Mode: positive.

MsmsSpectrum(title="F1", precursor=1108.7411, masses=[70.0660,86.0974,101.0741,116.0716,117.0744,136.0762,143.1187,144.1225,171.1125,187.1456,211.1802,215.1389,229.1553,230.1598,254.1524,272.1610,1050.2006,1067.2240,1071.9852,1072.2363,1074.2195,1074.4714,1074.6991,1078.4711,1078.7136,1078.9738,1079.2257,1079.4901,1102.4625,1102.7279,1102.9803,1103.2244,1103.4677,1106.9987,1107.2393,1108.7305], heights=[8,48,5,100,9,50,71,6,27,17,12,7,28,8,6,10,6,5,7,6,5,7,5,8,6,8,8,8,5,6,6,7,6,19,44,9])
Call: Small ions: 143.1187 C7H15N2O+, 136.0762 C8H10NO+, 116.0716 C5H10NO2+, 86.0974 C5H12N+, 70.0660 C4H8N+. No confident formula. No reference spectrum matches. Retention time: 5.4 min.

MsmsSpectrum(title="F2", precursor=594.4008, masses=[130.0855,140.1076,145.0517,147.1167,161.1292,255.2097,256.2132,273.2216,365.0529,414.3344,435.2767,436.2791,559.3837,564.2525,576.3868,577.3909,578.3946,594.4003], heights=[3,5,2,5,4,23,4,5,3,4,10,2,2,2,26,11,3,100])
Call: Small ions: 161.1292 C7H17N2O2+, 147.1167 C11H15+, 140.1076 C8H14NO+. No confident formula. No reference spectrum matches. Retention time: 4.8 min.

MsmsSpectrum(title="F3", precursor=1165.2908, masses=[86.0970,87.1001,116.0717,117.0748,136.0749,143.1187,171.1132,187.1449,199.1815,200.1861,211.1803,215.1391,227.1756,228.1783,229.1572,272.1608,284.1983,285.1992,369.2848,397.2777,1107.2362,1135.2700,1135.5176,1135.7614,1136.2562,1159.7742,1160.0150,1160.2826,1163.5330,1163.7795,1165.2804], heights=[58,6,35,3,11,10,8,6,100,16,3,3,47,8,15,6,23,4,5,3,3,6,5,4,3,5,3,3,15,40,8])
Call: Small ions: 143.1187 C7H15N2O+, 116.0717 C5H10NO2+, 86.0970 C5H12N+. No confident formula. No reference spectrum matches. Retention time: 5.4 min.

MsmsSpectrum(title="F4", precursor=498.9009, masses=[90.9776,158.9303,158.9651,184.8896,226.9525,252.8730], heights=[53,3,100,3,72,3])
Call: Probably not a sample metabolite as such: salt cluster ion, C7H3O10F6Na6+. Confidence 0.96. Retention time: 13.2 min.

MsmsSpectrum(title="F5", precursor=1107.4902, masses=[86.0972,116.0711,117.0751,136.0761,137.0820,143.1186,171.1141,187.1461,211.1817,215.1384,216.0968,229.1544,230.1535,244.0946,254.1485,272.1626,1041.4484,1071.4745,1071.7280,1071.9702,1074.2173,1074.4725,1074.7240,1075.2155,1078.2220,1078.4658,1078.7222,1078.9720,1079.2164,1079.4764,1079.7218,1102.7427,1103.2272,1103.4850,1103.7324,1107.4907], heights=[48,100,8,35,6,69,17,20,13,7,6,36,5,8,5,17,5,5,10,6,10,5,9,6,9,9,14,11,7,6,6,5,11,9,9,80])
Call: Small ions: 143.1186 C7H15N2O+, 136.0761 C8H10NO+, 116.0711 C5H10NO2+, 86.0972 C5H12N+. No confident formula. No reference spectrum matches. Retention time: 5.3 min.

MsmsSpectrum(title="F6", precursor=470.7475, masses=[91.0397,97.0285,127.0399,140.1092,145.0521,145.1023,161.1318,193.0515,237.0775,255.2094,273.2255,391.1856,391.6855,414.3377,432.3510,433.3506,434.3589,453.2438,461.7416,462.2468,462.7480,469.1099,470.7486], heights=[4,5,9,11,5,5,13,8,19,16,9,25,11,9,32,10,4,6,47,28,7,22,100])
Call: Small ions: 145.1023 C11H13+, 127.0399 C6H7O3+, 91.0397 C3H7O3+. No confident formula. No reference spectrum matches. Retention time: 4.8 min.

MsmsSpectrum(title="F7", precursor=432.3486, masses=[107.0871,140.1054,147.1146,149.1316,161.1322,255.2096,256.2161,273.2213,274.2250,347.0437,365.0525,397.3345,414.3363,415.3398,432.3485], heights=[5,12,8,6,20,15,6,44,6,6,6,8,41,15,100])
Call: Ion formula probably C27H46NO3+. This spectrum alone may not be enough to confirm it. Confidence 0.71. Retention time: 4.8 min.
Peak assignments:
161.1322 = C12H17+
273.2213 = C19H29O+
397.3345 = C27H43NO+•
414.3363 = C27H44NO2+ (loss of H2O)
432.3485 = C27H46NO3+ (precursor)

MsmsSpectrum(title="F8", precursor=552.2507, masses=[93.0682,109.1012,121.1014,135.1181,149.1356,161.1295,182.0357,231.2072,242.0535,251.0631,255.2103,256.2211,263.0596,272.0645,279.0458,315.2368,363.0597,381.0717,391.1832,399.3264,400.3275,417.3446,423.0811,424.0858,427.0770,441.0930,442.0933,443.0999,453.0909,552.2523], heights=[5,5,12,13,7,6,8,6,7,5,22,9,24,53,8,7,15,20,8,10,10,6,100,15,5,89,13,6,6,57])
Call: Small ions: 135.1181 C10H15+, 121.1014 C9H13+. No confident formula. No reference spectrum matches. Retention time: 5.1 min.

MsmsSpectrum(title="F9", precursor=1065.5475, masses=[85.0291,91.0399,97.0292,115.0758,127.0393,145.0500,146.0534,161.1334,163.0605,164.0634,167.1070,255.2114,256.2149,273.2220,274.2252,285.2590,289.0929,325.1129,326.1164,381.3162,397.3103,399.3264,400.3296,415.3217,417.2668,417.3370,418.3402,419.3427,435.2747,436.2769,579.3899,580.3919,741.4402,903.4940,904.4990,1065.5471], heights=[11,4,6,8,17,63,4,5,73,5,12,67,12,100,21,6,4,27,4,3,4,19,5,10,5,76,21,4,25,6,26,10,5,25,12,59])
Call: Ion formula probably C51H83O23+. Likely class: Steroids and steroid derivatives. The selected precursor is its M+2 isotope peak. Confidence 0.87. Retention time: 4.6 min.

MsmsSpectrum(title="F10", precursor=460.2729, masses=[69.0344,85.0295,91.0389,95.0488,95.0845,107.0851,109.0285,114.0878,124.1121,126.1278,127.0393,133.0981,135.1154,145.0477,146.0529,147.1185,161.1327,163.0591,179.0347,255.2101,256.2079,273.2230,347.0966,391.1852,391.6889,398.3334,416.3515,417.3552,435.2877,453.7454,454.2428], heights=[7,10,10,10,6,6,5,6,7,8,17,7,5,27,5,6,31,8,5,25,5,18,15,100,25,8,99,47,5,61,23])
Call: Small ions: 161.1327 C12H17+, 126.1278 C8H16N+, 124.1121 C8H14N+, 107.0851 C8H11+, 91.0389 C3H7O3+, 85.0295 C4H5O2+, 69.0344 C4H5O+. No confident formula. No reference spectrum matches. Retention time: 4.6 min.

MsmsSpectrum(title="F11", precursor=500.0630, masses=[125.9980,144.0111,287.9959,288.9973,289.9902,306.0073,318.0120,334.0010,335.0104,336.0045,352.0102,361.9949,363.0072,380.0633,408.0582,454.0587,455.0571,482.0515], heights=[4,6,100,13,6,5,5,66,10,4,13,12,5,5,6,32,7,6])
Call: Ion formula probably C23H18NO10S+. Confidence 0.61. Retention time: 4.9 min.
Peak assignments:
144.0111 = C5H6NO2S+
306.0073 = C13H8NO6S+
335.0104 = C14H9NO7S+•
380.0633 = C16H14NO10+
454.0587 = C22H16NO8S+ (loss of CH2O2)

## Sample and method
Source given for the study: food metagenome
Mass spectrometer: maXis
Setting: solid material, frozen
Food category: food_source_plant
Material: Tomatoes_raw
Extract: ethanol-water (19:1)
Method: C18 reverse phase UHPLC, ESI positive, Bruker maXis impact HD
Title: GFOP - Food - Beverage - Data set 1
MassIVE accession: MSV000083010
